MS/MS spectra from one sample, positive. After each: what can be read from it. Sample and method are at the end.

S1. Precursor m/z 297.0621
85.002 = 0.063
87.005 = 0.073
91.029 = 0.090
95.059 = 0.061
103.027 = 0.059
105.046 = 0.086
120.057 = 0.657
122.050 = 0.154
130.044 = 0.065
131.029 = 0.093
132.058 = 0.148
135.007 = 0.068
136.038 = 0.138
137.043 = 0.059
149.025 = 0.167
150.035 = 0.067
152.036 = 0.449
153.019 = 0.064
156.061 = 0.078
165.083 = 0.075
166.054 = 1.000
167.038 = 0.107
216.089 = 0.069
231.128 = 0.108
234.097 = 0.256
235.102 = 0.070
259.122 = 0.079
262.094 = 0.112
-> By mass alone: 91.029 C5H3N2+. tR 28 s.

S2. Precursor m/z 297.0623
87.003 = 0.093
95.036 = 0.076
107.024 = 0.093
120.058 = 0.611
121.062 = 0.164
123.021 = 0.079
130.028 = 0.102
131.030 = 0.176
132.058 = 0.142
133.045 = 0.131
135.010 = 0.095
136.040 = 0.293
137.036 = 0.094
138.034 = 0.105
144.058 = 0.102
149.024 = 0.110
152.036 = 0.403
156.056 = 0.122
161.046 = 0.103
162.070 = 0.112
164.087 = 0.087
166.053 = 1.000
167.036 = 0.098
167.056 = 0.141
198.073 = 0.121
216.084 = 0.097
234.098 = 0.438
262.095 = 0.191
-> Formula candidates: C10H13F3N2O3P+ 0.08. By mass alone: 156.056 C9H6N3+. tR 30 s.

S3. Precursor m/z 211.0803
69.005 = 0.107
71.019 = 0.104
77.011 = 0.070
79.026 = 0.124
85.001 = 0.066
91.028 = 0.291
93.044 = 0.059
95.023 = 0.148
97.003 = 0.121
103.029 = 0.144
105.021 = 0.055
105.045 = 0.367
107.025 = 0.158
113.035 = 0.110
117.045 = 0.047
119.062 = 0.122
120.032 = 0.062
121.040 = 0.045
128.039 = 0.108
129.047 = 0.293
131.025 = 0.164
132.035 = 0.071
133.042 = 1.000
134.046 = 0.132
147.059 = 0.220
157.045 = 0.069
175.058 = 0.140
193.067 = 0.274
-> Mass differences fit 2 H2O to 175.058. By mass alone: 95.023 C4H3N2O+. tR 30 s.

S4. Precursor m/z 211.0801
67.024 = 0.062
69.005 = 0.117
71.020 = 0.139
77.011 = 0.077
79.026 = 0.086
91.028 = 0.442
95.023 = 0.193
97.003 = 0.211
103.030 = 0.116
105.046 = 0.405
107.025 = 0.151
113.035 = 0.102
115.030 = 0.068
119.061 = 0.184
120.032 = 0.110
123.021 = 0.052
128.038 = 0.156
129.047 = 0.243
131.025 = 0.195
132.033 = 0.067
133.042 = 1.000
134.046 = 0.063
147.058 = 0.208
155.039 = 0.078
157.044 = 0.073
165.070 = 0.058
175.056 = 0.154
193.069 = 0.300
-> Mass differences fit H2O to 193.069. By mass alone: 113.035 C4H5N2O2+. tR 32 s.

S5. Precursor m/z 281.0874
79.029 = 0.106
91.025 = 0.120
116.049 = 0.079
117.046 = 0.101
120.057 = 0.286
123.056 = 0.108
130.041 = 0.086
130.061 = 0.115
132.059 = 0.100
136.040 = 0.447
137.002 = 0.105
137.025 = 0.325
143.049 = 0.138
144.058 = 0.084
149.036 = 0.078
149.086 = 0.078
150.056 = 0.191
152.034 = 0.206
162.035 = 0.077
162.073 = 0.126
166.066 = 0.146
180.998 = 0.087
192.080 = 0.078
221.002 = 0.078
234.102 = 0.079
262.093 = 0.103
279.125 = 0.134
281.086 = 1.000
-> By mass alone: 123.056 C6H7N2O+, 116.049 C8H6N+, 79.029 C4H3N2+. tR 34 s.

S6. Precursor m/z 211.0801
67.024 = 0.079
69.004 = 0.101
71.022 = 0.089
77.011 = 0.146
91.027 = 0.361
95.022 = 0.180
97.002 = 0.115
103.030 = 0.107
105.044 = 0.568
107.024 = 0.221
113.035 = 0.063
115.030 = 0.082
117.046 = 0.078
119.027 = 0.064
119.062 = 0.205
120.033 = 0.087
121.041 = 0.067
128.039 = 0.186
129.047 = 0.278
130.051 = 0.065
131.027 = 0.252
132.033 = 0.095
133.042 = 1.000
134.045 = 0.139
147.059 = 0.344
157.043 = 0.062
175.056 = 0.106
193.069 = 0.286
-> Mass differences fit H2O to 193.069. tR 35 s.

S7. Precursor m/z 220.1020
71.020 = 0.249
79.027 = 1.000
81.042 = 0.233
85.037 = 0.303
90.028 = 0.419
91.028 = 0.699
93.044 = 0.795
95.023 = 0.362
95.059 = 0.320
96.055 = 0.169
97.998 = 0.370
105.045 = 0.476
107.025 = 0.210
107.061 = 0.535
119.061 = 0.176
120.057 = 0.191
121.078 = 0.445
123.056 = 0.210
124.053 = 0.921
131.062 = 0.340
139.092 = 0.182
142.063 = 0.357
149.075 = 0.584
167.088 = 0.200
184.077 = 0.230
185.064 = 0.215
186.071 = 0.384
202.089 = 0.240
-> Mass differences fit H2O + NH3 to 185.064. tR 35 s.

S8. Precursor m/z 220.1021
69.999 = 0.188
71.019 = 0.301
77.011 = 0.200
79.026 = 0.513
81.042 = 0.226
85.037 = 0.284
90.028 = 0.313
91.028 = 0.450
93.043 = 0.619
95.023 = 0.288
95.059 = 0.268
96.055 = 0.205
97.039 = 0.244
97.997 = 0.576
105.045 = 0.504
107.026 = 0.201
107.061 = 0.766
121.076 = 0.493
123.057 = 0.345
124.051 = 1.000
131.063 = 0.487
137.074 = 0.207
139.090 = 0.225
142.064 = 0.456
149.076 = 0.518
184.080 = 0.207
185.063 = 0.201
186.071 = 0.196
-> Mass differences fit 2 H2O to 184.080. tR 36 s.

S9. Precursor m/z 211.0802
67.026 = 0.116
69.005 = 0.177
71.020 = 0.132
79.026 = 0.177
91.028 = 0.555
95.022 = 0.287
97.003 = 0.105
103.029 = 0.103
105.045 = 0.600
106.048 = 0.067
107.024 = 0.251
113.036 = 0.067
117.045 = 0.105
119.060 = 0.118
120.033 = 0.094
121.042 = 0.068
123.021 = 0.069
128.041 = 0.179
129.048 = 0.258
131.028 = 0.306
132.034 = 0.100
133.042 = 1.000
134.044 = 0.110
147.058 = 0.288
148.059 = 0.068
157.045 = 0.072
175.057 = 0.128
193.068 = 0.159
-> Unassigned. tR 36 s.

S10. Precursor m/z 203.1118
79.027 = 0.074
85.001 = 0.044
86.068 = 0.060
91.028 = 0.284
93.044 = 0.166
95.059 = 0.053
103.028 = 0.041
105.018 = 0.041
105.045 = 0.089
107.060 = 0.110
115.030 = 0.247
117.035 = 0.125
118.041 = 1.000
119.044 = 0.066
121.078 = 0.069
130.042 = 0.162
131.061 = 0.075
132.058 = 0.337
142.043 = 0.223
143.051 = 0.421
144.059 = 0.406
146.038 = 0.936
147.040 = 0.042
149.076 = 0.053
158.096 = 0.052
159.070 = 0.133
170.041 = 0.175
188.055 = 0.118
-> No confident match or formula. tR 38 s.

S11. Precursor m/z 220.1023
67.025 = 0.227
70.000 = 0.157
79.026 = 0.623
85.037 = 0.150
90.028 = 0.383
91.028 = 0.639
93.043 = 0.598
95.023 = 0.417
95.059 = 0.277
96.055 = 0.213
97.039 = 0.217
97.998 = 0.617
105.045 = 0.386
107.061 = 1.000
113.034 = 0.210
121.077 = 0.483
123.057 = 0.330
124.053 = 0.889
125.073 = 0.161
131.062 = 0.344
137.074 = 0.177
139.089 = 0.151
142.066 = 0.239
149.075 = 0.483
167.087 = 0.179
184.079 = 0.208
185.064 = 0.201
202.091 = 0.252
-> Mass differences fit H2O to 202.091, H2O + NH3 to 185.064. By mass alone: 113.034 C4H5N2O2+. tR 39 s.

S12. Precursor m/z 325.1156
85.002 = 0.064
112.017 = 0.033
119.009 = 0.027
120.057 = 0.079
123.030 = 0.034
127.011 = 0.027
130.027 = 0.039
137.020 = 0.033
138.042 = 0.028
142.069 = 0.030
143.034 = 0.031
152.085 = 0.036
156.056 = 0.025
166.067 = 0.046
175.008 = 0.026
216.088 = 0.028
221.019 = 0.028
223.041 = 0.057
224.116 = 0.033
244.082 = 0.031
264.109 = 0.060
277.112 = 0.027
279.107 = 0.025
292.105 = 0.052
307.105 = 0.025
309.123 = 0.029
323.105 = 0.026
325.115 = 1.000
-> Mass differences fit H2O to 307.105, CH4S to 277.112. By mass alone: 156.056 C9H6N3+. tR 40 s.

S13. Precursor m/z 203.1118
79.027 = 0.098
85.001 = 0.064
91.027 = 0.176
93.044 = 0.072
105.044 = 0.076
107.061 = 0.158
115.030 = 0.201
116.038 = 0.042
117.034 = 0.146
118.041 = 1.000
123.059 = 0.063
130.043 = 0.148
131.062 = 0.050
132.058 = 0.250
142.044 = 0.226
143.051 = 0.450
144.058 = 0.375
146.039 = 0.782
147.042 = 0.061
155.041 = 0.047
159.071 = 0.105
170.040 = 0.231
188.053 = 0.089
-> No confident match or formula. tR 40 s.

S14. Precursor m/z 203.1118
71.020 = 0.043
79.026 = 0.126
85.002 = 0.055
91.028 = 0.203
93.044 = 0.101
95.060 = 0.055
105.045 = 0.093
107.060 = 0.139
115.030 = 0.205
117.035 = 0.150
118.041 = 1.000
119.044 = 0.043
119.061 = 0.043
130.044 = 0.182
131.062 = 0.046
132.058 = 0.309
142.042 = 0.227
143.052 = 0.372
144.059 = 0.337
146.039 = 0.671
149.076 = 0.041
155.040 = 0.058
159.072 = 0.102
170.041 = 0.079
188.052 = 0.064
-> By mass alone: 95.060 C5H7N2+. tR 42 s.

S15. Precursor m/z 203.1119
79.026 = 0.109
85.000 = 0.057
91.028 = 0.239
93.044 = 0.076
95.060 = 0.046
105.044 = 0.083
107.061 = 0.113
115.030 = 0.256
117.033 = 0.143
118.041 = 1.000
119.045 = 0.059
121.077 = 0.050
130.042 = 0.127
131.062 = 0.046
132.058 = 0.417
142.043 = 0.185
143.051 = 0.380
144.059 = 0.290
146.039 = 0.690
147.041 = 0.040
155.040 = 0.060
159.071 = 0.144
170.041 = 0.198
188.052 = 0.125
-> No confident match or formula. tR 44 s.

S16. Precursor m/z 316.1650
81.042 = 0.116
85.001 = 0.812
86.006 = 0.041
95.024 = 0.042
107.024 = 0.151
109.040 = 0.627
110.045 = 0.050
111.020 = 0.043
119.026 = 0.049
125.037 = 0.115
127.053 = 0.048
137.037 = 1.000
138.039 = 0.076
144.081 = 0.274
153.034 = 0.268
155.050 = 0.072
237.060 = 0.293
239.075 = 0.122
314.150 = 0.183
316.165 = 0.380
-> By mass alone: 144.081 C10H10N+, 109.040 C5H5N2O+. tR 57 s.

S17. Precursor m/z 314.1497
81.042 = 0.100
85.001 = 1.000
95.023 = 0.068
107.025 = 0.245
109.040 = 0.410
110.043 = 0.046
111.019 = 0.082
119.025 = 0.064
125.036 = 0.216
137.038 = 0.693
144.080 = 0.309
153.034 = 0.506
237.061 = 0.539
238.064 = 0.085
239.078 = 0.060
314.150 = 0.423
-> By mass alone: 144.080 C10H10N+, 111.019 C4H3N2O2+. tR 65 s.

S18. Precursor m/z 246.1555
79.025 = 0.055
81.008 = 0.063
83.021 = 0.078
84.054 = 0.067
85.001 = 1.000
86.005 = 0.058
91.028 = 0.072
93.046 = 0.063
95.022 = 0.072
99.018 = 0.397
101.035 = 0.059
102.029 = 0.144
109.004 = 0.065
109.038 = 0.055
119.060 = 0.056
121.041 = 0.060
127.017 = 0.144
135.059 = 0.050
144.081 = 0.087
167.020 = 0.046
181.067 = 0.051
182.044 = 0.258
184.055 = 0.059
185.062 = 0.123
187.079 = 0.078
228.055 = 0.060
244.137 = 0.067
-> By mass alone: 101.035 C3H5N2O2+. tR 69 s.

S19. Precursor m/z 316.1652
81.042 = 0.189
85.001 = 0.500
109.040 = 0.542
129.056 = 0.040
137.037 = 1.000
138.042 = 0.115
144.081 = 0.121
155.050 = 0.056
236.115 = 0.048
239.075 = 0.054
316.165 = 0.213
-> By mass alone: 144.081 C10H10N+, 109.040 C5H5N2O+. tR 72 s.

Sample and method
Organism: Cantharellus californicus
Acquired on: impact HD
This injection: setting: wild collected, mushroom festival, rural; material: mushroom fruiting body tissue; extract: methanol
Project: Mount Pisgah Mushrooms 2019 Samples
